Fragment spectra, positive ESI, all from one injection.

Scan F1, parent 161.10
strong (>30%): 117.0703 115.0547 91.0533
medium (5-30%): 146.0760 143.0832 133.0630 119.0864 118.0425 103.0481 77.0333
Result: No formula scored well. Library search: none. Retention time: 17.8 min.

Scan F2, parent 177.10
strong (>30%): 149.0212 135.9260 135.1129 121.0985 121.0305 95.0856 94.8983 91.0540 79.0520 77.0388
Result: By mass alone: 95.0856 C7H11+, 91.0540 C7H7+. Often a marker: 91.0540 (benzyl or tropylium); isomers are possible. No formula scored well. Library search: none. Retention time: 17.8 min.

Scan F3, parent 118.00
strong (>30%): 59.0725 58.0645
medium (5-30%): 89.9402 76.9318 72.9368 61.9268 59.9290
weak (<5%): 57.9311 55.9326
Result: Likely inorganic or metal-containing ion. A better scan would help confirm this. Confidence 0.78. Retention time: 17.8 min.

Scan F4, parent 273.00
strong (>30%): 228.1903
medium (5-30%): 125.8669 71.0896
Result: Likely inorganic or metal-containing ion. A better scan would help confirm this. Confidence 0.78. Retention time: 18.0 min.

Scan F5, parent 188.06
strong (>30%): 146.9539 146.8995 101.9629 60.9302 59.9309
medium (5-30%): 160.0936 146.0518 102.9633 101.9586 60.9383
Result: Likely inorganic or metal-containing ion. Confidence 0.80. Retention time: 18.0 min.

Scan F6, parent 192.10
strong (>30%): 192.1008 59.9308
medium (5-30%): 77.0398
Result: Likely inorganic or metal-containing ion. A better scan would help confirm this. Confidence 0.78. Retention time: 18.1 min.

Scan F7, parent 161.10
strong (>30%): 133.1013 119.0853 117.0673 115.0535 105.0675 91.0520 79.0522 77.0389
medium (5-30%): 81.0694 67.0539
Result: No formula scored well. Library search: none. The spectrum may be mixed. Retention time: 18.2 min.

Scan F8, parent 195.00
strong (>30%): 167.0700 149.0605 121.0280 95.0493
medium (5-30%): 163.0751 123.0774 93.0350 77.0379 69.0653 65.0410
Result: By mass alone: 121.0280 C7H5O2+. No formula scored well. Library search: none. Retention time: 18.2 min.

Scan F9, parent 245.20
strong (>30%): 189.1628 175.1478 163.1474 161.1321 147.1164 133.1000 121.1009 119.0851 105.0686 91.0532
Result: Likely inorganic or metal-containing ion. A better scan would help confirm this. Confidence 0.78. Retention time: 18.2 min.

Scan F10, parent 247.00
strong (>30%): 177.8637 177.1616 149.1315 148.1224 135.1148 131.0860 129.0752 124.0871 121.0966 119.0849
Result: Likely inorganic or metal-containing ion. A better scan would help confirm this. Confidence 0.78. Retention time: 18.2 min.

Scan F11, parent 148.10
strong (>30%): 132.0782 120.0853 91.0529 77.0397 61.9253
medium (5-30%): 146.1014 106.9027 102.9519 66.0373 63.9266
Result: Likely inorganic or metal-containing ion. A better scan would help confirm this. Confidence 0.78. Retention time: 18.2 min.

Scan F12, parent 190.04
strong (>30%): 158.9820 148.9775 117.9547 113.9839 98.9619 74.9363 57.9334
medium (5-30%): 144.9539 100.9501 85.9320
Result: Likely inorganic or metal-containing ion. Confidence 0.80. Retention time: 18.2 min.

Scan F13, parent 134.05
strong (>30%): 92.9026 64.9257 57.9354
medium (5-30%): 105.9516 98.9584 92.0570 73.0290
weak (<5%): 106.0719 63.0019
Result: Likely inorganic or metal-containing ion. Confidence 0.80. Retention time: 18.2 min.

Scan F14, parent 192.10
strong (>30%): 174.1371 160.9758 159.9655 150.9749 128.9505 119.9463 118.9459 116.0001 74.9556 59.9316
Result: Likely inorganic or metal-containing ion. A better scan would help confirm this. Confidence 0.78. Retention time: 18.2 min.

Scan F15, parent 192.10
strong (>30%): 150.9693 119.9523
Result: Likely inorganic or metal-containing ion. A better scan would help confirm this. Confidence 0.78. Retention time: 18.3 min.

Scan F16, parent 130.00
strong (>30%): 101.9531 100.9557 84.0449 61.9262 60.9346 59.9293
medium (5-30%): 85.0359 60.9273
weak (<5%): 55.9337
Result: Likely inorganic or metal-containing ion. Confidence 0.80. Retention time: 18.3 min.

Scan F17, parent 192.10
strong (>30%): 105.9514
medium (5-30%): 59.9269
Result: Likely inorganic or metal-containing ion. A better scan would help confirm this. Confidence 0.78. Retention time: 18.4 min.

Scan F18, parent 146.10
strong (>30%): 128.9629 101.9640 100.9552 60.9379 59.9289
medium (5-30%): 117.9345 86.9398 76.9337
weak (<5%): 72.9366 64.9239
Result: Likely inorganic or metal-containing ion. Confidence 0.80. Retention time: 18.4 min.

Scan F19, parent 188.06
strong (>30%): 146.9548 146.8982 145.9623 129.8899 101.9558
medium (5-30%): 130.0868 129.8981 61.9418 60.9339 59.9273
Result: Likely inorganic or metal-containing ion. Confidence 0.80. Retention time: 18.4 min.

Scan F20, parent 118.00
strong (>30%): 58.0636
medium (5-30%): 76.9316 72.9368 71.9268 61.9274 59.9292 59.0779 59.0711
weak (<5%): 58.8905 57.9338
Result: Likely inorganic or metal-containing ion. A better scan would help confirm this. Confidence 0.78. Retention time: 18.5 min.

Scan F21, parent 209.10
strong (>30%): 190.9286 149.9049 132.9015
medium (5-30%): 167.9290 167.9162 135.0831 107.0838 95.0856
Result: Likely inorganic or metal-containing ion. A better scan would help confirm this. Confidence 0.78. Retention time: 18.6 min.

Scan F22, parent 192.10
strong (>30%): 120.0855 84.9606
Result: Likely inorganic or metal-containing ion. A better scan would help confirm this. Confidence 0.78. Retention time: 18.6 min.

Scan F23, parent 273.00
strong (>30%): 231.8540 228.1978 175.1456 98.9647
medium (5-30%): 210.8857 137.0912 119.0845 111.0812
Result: Likely inorganic or metal-containing ion. A better scan would help confirm this. Confidence 0.78. Retention time: 18.6 min.

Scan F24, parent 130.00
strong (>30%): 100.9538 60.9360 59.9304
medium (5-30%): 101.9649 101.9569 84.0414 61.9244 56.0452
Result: Likely inorganic or metal-containing ion. Confidence 0.80. Retention time: 18.7 min.

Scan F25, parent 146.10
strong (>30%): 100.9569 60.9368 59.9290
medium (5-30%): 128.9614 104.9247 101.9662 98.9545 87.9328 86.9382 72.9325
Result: Likely inorganic or metal-containing ion. Confidence 0.80. Retention time: 18.8 min.

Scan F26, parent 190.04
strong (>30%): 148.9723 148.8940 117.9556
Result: Likely inorganic or metal-containing ion. A better scan would help confirm this. Confidence 0.78. Retention time: 18.8 min.

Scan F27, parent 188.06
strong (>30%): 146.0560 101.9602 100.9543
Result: Likely inorganic or metal-containing ion. A better scan would help confirm this. Confidence 0.78. Retention time: 18.8 min.

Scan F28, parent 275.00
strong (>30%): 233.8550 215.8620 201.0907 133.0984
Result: Likely inorganic or metal-containing ion. A better scan would help confirm this. Confidence 0.78. Retention time: 18.9 min.

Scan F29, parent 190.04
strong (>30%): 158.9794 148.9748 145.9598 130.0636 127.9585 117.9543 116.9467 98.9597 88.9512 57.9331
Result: Likely inorganic or metal-containing ion. A better scan would help confirm this. Confidence 0.78. Retention time: 18.9 min.

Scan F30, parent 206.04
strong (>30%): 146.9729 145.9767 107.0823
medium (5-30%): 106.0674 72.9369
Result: Likely inorganic or metal-containing ion. A better scan would help confirm this. Confidence 0.78. Retention time: 18.9 min.

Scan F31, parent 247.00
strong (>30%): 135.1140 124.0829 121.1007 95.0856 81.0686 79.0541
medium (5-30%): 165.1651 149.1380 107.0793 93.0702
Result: Likely inorganic or metal-containing ion. A better scan would help confirm this. Confidence 0.78. Retention time: 18.9 min.

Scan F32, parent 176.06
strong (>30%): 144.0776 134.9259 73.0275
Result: Likely inorganic or metal-containing ion. A better scan would help confirm this. Confidence 0.78. Retention time: 18.9 min.

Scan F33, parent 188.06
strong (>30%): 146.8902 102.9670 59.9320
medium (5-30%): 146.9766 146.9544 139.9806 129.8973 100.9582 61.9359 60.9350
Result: Likely inorganic or metal-containing ion. A better scan would help confirm this. Confidence 0.78. Retention time: 18.9 min.

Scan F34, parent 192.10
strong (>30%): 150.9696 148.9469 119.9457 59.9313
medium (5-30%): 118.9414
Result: Likely inorganic or metal-containing ion. A better scan would help confirm this. Confidence 0.78. Retention time: 18.9 min.

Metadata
Sample origin: Mus musculus
Acquired on: ABI Sciex 5600 TripleTOF
Study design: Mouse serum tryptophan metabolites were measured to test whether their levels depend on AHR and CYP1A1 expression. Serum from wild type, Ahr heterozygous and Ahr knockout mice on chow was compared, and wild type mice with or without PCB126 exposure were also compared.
Genotype: wild type
Material: serum
Treatment: none (chow diet)
Sample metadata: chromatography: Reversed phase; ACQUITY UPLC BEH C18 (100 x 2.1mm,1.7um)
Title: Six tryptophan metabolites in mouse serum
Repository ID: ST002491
